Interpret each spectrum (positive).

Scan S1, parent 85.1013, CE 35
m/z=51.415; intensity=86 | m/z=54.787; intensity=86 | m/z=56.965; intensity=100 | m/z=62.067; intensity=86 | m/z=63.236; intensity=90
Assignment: Ion formula probably C6H13+. This scan alone may not settle the call. Some main peaks are unassigned, so the spectrum may be mixed. The spectrum may be mixed. RT = 1.9 min

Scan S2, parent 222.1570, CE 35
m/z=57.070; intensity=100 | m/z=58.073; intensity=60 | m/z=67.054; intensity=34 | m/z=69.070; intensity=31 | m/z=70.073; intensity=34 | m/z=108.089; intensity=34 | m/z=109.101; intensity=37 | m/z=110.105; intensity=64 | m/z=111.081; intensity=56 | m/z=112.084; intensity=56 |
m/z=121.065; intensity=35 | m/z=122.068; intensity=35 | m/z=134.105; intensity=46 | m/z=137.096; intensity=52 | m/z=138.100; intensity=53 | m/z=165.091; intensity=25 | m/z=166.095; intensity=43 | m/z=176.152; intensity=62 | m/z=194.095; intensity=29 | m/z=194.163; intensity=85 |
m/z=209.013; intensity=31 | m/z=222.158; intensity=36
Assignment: Ion formula C14H21O2+; adduct and structure open. What was isolated is the M+1 isotope of that ion. RT = 2.0 min

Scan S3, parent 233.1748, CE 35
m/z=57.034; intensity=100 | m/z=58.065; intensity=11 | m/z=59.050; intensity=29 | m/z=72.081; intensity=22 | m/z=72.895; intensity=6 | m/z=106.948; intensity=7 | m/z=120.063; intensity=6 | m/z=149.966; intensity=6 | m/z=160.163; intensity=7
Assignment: Ion formula C12H25O4+; adduct and structure open. This scan alone may not settle the call. RT = 2.0 min

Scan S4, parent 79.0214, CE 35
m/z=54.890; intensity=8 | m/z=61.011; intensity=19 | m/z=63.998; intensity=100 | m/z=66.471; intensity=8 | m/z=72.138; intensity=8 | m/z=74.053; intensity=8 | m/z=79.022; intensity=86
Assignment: Tentatively Dimethyl sulfoxide, C[S+](C)[O-] or a related isomer (C2H6OS, [M+H]+). RT = 1.9 min.
Candidates for C2H6OS [M+H]+, with the chance of each: Dimethyl sulfoxide, C[S+](C)[O-], p=0.48; 2-Mercaptoethanol, OCCS, p=0.15; 1-sulfanylethanol, CC(O)S, p=0.06; other, p=0.31

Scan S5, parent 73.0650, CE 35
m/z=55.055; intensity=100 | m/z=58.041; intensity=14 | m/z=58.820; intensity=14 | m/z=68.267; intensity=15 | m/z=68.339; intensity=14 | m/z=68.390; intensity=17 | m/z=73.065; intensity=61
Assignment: Ion C4H9O+, likely [M+H]+ of C4H8O; structure open. Likely class: Organooxygen compounds. RT = 1.9 min.
Candidates for C4H8O [M+H]+, with the chance of each: Butanone, CCC(C)=O, p=0.47; 2-methylpropanal, CC(C)C=O, p=0.11; other, p=0.42

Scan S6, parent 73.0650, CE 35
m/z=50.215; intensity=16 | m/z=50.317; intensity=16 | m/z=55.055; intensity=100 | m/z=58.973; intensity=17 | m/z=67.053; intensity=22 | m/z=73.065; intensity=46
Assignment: Ion formula probably C4H9O+. RT = 2.0 min.
Candidates for C4H8O [M+H]+, with the chance of each: 2-methylpropanal, CC(C)C=O, p=0.14; Butanone, CCC(C)=O, p=0.08; Butanal, CCCC=O, p=0.03; other, p=0.75

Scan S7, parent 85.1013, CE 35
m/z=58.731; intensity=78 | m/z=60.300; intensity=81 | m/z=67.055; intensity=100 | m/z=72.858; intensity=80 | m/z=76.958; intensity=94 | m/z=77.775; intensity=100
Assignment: Ion formula probably C6H13+. This scan alone may not settle the call. Some main peaks are unassigned, so the spectrum may be mixed. The spectrum may be mixed. RT = 2.0 min

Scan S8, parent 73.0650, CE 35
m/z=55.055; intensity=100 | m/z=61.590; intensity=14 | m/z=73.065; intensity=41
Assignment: Ion formula C4H9O+; adduct and structure open. This scan alone may not settle the call. RT = 1.8 min.
Candidates for C4H8O [M+H]+, with the chance of each: 2-methylpropanal, CC(C)C=O, p=0.13; Butanone, CCC(C)=O, p=0.07; Butanal, CCCC=O, p=0.04; other, p=0.76

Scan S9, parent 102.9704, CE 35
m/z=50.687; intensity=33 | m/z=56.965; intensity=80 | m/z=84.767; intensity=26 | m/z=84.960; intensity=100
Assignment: Likely inorganic or metal-containing ion. RT = 1.9 min

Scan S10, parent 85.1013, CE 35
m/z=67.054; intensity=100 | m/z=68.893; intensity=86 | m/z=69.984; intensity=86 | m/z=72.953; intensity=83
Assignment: Ion formula probably C6H13+. Some main peaks are unassigned, so the spectrum may be mixed. The spectrum may be mixed. RT = 1.8 min

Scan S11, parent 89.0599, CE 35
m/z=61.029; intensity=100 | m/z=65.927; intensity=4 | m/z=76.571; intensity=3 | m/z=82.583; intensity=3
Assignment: Tentatively Ethyl acetate, CCOC(C)=O or a related isomer (C4H8O2, [M+H]+). RT = 1.9 min.
Candidates for C4H8O2 [M+H]+, with the chance of each: Ethyl acetate, CCOC(C)=O, p=0.48; other, p=0.52

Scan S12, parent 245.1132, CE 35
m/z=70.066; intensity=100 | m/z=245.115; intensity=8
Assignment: Ion formula probably C10H17N2O5+. RT = 1.9 min.
Candidates for C10H16N2O5 [M+H]+, with the chance of each: Prolylglutamic acid, O=C(O)CCC(NC(=O)C1CCCN1)C(=O)O, p=0.30; other, p=0.70

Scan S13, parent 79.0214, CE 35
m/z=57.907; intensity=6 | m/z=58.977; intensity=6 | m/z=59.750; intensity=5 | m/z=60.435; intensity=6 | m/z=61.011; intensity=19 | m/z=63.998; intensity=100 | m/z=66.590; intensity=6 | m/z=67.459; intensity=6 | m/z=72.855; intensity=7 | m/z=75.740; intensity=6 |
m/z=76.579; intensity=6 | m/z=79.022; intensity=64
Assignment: Ion formula C2H7OS+; adduct and structure open. RT = 1.8 min.
Candidates for C2H6OS [M+H]+, with the chance of each: Dimethyl sulfoxide, C[S+](C)[O-], p=0.07; 2-Mercaptoethanol, OCCS, p=0.03; other, p=0.90

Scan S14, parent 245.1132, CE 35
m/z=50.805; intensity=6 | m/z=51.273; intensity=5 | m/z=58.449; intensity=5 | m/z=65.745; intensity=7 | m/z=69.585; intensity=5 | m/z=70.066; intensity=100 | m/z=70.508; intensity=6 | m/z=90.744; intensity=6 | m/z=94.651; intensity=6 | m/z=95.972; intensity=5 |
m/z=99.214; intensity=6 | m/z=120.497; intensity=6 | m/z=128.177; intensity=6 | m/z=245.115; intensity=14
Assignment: Ion formula probably C10H17N2O5+. This scan alone may not settle the call. RT = 2.0 min.
Candidates for C10H16N2O5 [M+H]+, with the chance of each: Prolylglutamic acid, O=C(O)CCC(NC(=O)C1CCCN1)C(=O)O, p=0.26; other, p=0.74

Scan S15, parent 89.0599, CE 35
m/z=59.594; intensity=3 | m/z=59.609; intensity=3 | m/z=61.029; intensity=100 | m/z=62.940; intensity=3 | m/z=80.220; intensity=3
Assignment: [M+H]+ of C4H8O2; best candidate, uncertain: Ethyl acetate, CCOC(C)=O. This scan alone may not settle the call. RT = 1.9 min.
Candidates for C4H8O2 [M+H]+, with the chance of each: Ethyl acetate, CCOC(C)=O, p=0.54; Isopropyl formate, CC(C)OC=O, p=0.07; other, p=0.39

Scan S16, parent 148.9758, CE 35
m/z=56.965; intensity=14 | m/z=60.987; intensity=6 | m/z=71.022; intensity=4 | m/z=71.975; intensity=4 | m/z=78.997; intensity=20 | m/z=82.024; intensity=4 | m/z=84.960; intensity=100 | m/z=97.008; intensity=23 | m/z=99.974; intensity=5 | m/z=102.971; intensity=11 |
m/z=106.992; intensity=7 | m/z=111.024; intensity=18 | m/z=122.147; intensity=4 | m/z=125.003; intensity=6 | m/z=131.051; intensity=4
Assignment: Mass differences fit CH2O2 + H2O to 84.960. The spectrum may be mixed. RT = 2.0 min

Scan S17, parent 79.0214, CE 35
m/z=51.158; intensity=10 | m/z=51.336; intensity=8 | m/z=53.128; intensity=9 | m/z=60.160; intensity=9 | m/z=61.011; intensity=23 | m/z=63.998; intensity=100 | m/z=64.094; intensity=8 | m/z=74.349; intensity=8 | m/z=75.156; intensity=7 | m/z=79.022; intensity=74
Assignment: Likely Dimethyl sulfoxide, C[S+](C)[O-] or a close isomer (C2H6OS, [M+H]+). Likely class: Sulfoxides. RT = 2.0 min.
Candidates for C2H6OS [M+H]+, with the chance of each: Dimethyl sulfoxide, C[S+](C)[O-], p=0.39; 2-Mercaptoethanol, OCCS, p=0.13; other, p=0.48

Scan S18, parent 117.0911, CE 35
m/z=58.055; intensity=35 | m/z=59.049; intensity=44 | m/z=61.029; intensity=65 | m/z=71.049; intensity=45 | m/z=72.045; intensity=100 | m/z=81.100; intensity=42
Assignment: Ion C6H13O2+, likely [M+H]+ of C6H12O2; structure open. Some main peaks are unassigned, so the spectrum may be mixed. RT = 2.0 min

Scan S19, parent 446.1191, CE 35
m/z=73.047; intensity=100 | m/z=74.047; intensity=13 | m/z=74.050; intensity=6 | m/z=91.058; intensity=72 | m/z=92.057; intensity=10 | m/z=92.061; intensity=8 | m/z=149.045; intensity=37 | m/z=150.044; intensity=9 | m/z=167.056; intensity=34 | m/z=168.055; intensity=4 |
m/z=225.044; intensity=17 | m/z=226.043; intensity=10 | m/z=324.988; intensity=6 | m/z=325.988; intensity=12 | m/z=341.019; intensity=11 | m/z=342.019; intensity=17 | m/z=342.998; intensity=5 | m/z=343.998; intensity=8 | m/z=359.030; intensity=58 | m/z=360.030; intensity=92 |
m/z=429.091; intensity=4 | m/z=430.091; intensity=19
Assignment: Likely siloxane background ion. RT = 1.9 min

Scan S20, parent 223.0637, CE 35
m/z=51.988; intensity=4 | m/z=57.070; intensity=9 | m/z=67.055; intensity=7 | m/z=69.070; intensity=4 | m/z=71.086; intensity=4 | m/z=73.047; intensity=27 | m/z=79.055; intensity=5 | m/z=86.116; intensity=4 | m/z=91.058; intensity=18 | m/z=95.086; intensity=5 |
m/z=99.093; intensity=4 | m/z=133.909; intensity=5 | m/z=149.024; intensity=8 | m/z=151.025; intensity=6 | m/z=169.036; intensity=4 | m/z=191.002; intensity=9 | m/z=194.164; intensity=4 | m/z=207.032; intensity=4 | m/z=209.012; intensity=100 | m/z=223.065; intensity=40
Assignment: Low-mass fragments fit 79.055 C6H7+, 67.055 C5H7+, 57.070 C4H9+. RT = 1.9 min

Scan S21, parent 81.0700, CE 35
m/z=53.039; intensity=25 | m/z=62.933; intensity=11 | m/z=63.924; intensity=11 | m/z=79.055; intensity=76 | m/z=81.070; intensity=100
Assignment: Ion formula C6H9+; adduct and structure open. RT = 2.0 min

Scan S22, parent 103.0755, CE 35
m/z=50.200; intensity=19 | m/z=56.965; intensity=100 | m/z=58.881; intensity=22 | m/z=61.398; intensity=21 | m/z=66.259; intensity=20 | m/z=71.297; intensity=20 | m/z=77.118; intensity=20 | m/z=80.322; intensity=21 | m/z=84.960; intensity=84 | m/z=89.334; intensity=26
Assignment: Ion formula probably C5H11O2+. This scan alone may not settle the call. Some main peaks are unassigned, so the spectrum may be mixed. The spectrum may be mixed. RT = 1.9 min

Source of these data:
Organism or sample type: Vibrio cholerae
Instrument: Thermo Fusion Orbitrap
Method: rp pos
Material: bacterial cells
Strain: N16961 background
This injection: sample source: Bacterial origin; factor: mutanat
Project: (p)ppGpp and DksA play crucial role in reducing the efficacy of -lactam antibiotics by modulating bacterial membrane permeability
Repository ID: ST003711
